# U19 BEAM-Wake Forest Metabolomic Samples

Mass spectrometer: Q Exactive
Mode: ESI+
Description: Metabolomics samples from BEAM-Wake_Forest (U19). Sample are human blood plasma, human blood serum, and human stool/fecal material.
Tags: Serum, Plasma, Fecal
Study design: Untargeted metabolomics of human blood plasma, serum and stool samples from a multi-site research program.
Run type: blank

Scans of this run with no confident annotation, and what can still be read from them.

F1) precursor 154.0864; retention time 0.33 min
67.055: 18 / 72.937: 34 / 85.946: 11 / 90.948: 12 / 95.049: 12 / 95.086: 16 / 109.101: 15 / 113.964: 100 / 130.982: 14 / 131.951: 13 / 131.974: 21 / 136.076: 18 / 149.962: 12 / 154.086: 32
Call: The ion is C8H12NO2+. A better scan would help confirm this. Some main peaks are unassigned, so the spectrum may be mixed.

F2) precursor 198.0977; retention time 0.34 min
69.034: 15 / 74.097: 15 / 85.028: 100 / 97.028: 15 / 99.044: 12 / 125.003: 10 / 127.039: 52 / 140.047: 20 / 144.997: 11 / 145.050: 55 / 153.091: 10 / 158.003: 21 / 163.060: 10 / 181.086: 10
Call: Best ion formula, uncertain: C6H16NO6+.
Fragment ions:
- 69.034: C4H5O+
- 74.097: C4H12N+
- 85.028: C4H5O2+
- 97.028: C5H5O2+
- 99.044: C5H7O2+
- 127.039: C6H7O3+
- 145.050: C6H9O4+
- 163.060: C6H11O5+

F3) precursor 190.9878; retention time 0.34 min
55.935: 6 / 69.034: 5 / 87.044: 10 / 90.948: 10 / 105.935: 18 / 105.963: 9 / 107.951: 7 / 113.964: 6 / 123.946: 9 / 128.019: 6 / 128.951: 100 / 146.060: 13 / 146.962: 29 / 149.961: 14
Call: Likely inorganic or metal-containing ion.
